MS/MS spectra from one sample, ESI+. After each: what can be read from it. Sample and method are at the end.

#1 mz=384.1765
264.0780|44
241.0816|257 [C10H13N2O5+]
225.1438|30
213.1066|39
195.0683|132 [C13H9NO+•]
181.1276|36
167.0807|61 [C8H11N2O2+]
165.0547|35
144.1011|1000 [C7H14NO2+]
116.0738|51
102.0571|41
86.1009|38
84.0451|197 [C4H6NO+]
70.0666|244
Interpretation: Ion formula probably C17H26N3O7+. Eluted at 8.1 min.

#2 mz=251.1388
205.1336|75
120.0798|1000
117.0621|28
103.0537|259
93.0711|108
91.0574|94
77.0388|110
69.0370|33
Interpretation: Fragments with one fitting formula: 103.0537 C8H7+, 93.0711 C7H9+, 77.0388 C6H5+. No confident formula. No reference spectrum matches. Eluted at 8.1 min.

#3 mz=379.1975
379.1927|313
316.1585|312
280.1250|612
263.1015|319 [C13H15N2O4+]
246.0710|653
221.0893|435 [C6H13N4O5+]
214.1243|426 [C14H16NO+]
200.0660|1000 [C7H10N3O4+]
197.0934|298 [C9H13N2O3+]
182.0568|375 [C7H8N3O3+]
175.0874|617 [C10H11N2O+]
169.0964|560 [C8H13N2O2+]
103.0544|267 [C8H7+]
72.0832|839
Interpretation: Likely formula C18H26N4O5 ([M+H]+, ion C18H27N4O5+). Eluted at 8.1 min.
Possible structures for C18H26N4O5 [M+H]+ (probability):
  Val-Asn-Phe, CC(C)C(N)C(=O)NC(CC(N)=O)C(=O)NC(Cc1ccccc1)C(=O)O (27%)
  Asn-Val-Phe, CC(C)C(NC(=O)C(N)CC(N)=O)C(=O)NC(Cc1ccccc1)C(=O)O (8%)
  Asn-Phe-Val, CC(C)C(NC(=O)C(Cc1ccccc1)NC(=O)C(N)CC(N)=O)C(=O)O (6%)
  CCCC(N)C(=O)NC(CC(N)=O)C(=O)NC(Cc1ccccc1)C(=O)O (in silico) (4%)
  Val-Phe-Asn, CC(C)C(N)C(=O)NC(Cc1ccccc1)C(=O)NC(CC(N)=O)C(=O)O (3%)
  something else (52%)

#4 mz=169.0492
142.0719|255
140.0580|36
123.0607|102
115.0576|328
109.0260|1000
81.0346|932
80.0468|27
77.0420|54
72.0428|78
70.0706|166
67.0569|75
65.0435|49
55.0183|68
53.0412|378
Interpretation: Fragments with one fitting formula: 81.0346 C5H5O+, 55.0183 C3H3O+. No confident formula. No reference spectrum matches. Eluted at 8.1 min.

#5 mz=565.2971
565.2998|389 [C26H41N6O8+ precursor]
357.2081|36
341.1802|35
297.1100|22
296.1063|22
244.1283|1000
227.1112|29
227.0946|38
226.1105|28
213.1315|37
181.0964|25
147.0784|218 [C8H9N3+•]
86.0995|47
70.0691|98
Interpretation: Likely formula C26H40N6O8 ([M+H]+, ion C26H41N6O8+). Likely class: Polypeptides. Eluted at 8.1 min.

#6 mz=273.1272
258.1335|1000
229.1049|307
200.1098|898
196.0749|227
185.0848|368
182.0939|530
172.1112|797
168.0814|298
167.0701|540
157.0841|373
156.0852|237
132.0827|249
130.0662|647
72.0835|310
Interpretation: No confident formula. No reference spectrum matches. Eluted at 8.1 min.

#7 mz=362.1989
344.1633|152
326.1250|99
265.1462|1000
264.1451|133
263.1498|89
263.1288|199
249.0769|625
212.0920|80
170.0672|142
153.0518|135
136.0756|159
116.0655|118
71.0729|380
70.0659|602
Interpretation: Fragments with one fitting formula: 70.0659 C4H8N+. No confident formula. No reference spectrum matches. Eluted at 8.1 min.

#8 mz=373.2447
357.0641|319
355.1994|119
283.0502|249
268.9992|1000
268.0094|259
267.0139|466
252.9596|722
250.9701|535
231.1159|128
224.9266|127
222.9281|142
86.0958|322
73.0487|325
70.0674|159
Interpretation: Ion formula probably C17H33N4O5+. This spectrum alone may not be enough to confirm it. Much of the strong signal is not assigned to this ion. Eluted at 8.1 min.

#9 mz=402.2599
384.2517|307 [C19H34N3O5+]
384.1639|56
339.1276|66
271.1666|35
253.1538|243 [C13H21N2O3+]
225.1599|1000 [C12H21N2O2+]
212.0591|42
197.1585|60
152.1156|35
152.0704|35
128.1045|40
126.0899|263
84.0840|52
70.0674|42
Interpretation: Ion formula probably C19H36N3O6+. Eluted at 8.1 min.

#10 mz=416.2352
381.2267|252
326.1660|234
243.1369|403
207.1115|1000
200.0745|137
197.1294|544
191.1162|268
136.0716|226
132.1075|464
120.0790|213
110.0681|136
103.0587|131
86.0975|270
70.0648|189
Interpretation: Fragments with one fitting formula: 86.0975 C5H12N+, 70.0648 C4H8N+. No confident formula. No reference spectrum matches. Eluted at 8.1 min.

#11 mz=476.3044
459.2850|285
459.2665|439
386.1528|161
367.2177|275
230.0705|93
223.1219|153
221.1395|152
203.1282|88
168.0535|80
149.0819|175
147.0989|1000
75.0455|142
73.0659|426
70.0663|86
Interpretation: Fragments with one fitting formula: 73.0659 C4H9O+, 70.0663 C4H8N+. No confident formula. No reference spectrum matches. Eluted at 8.1 min.

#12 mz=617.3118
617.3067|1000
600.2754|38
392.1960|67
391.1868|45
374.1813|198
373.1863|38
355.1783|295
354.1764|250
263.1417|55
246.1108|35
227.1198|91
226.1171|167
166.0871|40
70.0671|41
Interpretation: Tentatively NC(=O)CCC(NC(=O)C1CCCN1)C(=O)NC(CCC(N)=O)C(=O)N1CCCC1C(=O)NC(Cc1ccccc1)C(=O)O or a related isomer (C29H41N7O8, [M+H]+). Likely class: Polypeptides. The selected precursor is its M+1 isotope peak. Eluted at 8.1 min.

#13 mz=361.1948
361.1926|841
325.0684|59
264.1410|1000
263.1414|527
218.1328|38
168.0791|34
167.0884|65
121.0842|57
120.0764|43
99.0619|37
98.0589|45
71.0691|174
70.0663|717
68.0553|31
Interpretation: Ion formula probably C19H26N3O4+. The selected precursor is its M+1 isotope peak. Eluted at 8.2 min.

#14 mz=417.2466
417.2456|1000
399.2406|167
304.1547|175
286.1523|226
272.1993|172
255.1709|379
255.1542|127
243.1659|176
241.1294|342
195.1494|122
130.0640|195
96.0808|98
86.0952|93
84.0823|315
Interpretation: Fragments with one fitting formula: 96.0808 C6H10N+. No confident formula. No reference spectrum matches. Eluted at 8.2 min.

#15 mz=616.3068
616.3082|1000 [C29H42N7O8+ precursor]
599.2834|95 [C29H39N6O8+]
391.1961|108
374.1701|80
373.1890|137 [C19H25N4O4+]
354.1756|541
337.1478|41 [C10H21N6O7+]
263.1411|77 [C14H19N2O3+]
226.1188|312 [C10H16N3O3+]
209.0897|44
208.1092|40 [C10H14N3O2+]
198.1230|60 [C9H16N3O2+]
166.0886|53
70.0672|72
Interpretation: Tentatively NC(=O)CCC(NC(=O)C1CCCN1)C(=O)NC(CCC(N)=O)C(=O)N1CCCC1C(=O)NC(Cc1ccccc1)C(=O)O or a related isomer (C29H41N7O8, [M+H]+). Likely class: Polypeptides. Eluted at 8.2 min.
Possible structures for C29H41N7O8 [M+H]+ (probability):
  NC(=O)CCC(NC(=O)C1CCCN1)C(=O)NC(CCC(N)=O)C(=O)N1CCCC1C(=O)NC(Cc1ccccc1)C(=O)O (33%)
  something else (67%)

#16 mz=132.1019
90.8998|73
86.0960|1000 [C5H12N+]
73.0628|99
73.0301|66
72.9366|148
70.0739|48
69.0694|152 [C5H9+]
62.9825|91
57.0251|44
56.9691|29
56.0525|144
55.9353|57
55.0573|157
55.0221|200
Interpretation: Tentatively Isoleucine, CCC(C)C(N)C(=O)O or a related isomer (C6H13NO2, [M+H]+). Likely class: Carboxylic acids and derivatives. This scan alone may not settle the call. Eluted at 8.2 min.
Possible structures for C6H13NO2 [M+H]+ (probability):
  Isoleucine, CCC(C)C(N)C(=O)O (62%)
  Leucine, CC(C)CC(N)C(=O)O (6%)
  something else (32%)

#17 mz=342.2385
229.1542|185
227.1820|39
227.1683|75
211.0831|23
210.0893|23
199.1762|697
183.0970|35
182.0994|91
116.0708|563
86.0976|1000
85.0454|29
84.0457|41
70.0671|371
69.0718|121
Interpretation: Fragments with one fitting formula: 116.0708 C5H10NO2+, 86.0976 C5H12N+. No confident formula. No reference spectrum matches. Eluted at 8.2 min.

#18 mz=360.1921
360.1910|561 [C19H26N3O4+ precursor]
263.1383|1000 [C14H19N2O3+]
217.1319|62
195.1098|48
167.1203|28
166.0849|35
126.0551|58 [C6H8NO2+]
120.0805|40
98.0600|56 [C5H8NO+]
70.0668|725
Interpretation: Tentatively Pro-Pro-Phe, O=C(O)C(Cc1ccccc1)NC(=O)C1CCCN1C(=O)C1CCCN1 or a related isomer (C19H25N3O4, [M+H]+). Likely class: Polypeptides. Eluted at 8.2 min.
Possible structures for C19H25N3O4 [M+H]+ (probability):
  Pro-Pro-Phe, O=C(O)C(Cc1ccccc1)NC(=O)C1CCCN1C(=O)C1CCCN1 (57%)
  Pro-Phe-Pro, O=C(NC(Cc1ccccc1)C(=O)N1CCCC1C(=O)O)C1CCCN1 (4%)
  something else (39%)

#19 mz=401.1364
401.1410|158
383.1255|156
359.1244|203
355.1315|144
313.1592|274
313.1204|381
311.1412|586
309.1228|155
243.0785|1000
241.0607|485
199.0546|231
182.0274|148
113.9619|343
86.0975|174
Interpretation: Neutral losses: CH2O2 to 355.1315. Fragments with one fitting formula: 86.0975 C5H12N+. No confident formula. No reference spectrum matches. Eluted at 8.2 min.

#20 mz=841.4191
841.4220|1000 [C39H57N10O11+ precursor]
838.7209|27
616.3078|20
598.2932|120
597.2512|32
581.2659|20
570.2990|27
488.2502|119
451.2326|19
391.2004|23
373.1903|32
354.1745|94
244.1291|135 [C10H18N3O4+]
226.1194|72 [C10H16N3O3+]
Interpretation: Likely formula C39H56N10O11 ([M+H]+, ion C39H57N10O11+). Likely class: Polypeptides. Eluted at 8.2 min.
Possible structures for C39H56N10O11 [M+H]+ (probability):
  NC(=O)CCC(NC(=O)C1CCCN1C(=O)C(Cc1ccccc1)NC(=O)C1CCCN1C(=O)C(CCC(N)=O)NC(=O)C(CCC(N)=O)NC(=O)C1CCCN1)C(=O)O (38%)
  NC(=O)CCC(NC(=O)C1CCCN1)C(=O)NC(CCC(N)=O)C(=O)N1CCCC1C(=O)NC(CCC(N)=O)C(=O)N1CCCC1C(=O)NC(Cc1ccccc1)C(=O)O (23%)
  COc1ccc2c(CC(=O)NC(CCCN=C(N)N)C(=O)N3CCCC3C(=O)NC(CCCCN)C(=O)N3CCCC3C(=O)NC(CCC(N)=O)C(=O)O)cc(=O)oc2c1 (4%)
  something else (35%)

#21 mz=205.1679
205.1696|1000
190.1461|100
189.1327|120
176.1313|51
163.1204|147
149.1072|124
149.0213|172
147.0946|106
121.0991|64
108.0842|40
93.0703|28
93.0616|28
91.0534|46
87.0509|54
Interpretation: Ion formula probably C13H21N2+. This scan alone may not settle the call. Eluted at 8.2 min.

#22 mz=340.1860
322.1872|22
322.1677|23
276.1704|33
229.1537|112 [C11H21N2O3+]
209.0918|429 [C10H13N2O3+]
181.0963|828 [C9H13N2O2+]
132.1017|158 [C6H14NO2+]
86.0971|260 [C5H12N+]
84.0452|402 [C4H6NO+]
70.0665|1000
69.0691|23
Interpretation: Ion formula C16H26N3O5+; adduct and structure open. Eluted at 8.3 min.

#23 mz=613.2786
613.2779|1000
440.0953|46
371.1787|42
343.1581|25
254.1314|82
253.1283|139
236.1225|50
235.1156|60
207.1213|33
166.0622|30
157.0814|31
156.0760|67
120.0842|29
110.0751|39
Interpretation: Likely formula C29H37N7O8 ([M+H]+, ion C29H38N7O8+). The selected precursor is its M+1 isotope peak. Eluted at 8.3 min.

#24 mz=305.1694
264.0140|137
213.1151|172
212.0634|343
212.0570|184
168.0730|186
158.1235|85
146.1225|81
146.0816|102 [C6H12NO3+]
132.1021|789 [C6H14NO2+]
132.0652|386 [C5H10NO3+]
97.9934|142
86.0967|1000 [C5H12N+]
86.0620|296
55.0588|62
Interpretation: Ion formula probably C13H25N2O6+. Likely class: Carboxylic acids and derivatives. Eluted at 8.3 min.

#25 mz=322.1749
322.1725|31
277.1665|34
223.1083|477 [C11H15N2O3+]
177.1031|277 [C10H13N2O+]
166.0859|698 [C9H12NO2+]
157.0972|144 [C7H13N2O2+]
149.0586|31
131.0511|27
129.1028|56 [C6H13N2O+]
120.0809|1000 [C8H10N+]
103.0566|93
72.0829|721
57.0608|26
55.0571|151
Interpretation: [M+H]+ of C16H23N3O4; probably Val-Gly-Phe, CC(C)C(N)C(=O)NCC(=O)NC(Cc1ccccc1)C(=O)O or a near isomer. Likely class: Polypeptides. Eluted at 8.3 min.
Possible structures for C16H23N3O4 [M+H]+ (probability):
  Val-Gly-Phe, CC(C)C(N)C(=O)NCC(=O)NC(Cc1ccccc1)C(=O)O (71%)
  something else (29%)

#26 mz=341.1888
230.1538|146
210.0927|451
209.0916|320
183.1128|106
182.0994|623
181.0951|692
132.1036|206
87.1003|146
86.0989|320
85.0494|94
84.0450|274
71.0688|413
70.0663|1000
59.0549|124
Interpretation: Ion formula C16H26N3O5+; adduct and structure open. The selected precursor is its M+1 isotope peak. Eluted at 8.3 min.

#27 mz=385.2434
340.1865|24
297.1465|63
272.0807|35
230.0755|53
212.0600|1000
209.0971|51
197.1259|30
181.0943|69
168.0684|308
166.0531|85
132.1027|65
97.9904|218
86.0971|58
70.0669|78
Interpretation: Ion formula probably C18H33N4O5+. This spectrum alone may not be enough to confirm it. Much of the strong signal is not assigned to this ion. Eluted at 8.3 min.

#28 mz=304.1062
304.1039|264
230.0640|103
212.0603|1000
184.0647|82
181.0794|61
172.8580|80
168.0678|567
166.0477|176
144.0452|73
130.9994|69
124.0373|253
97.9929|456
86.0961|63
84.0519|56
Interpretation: Fragments with one fitting formula: 86.0961 C5H12N+. No confident formula. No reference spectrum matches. Eluted at 8.3 min.

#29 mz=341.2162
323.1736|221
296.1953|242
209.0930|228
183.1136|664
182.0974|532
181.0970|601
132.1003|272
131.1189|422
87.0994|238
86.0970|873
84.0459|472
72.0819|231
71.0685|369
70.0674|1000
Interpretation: Neutral losses: CH3NO to 296.1953. Fragments with one fitting formula: 131.1189 C6H15N2O+, 86.0970 C5H12N+, 72.0819 C4H10N+. No confident formula. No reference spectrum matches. Eluted at 8.3 min.

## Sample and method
Source given for the study: vinegar
Mass spectrometer: Agilent 5977B,  TripleTOF5600
Material: commercial vinegar
Title: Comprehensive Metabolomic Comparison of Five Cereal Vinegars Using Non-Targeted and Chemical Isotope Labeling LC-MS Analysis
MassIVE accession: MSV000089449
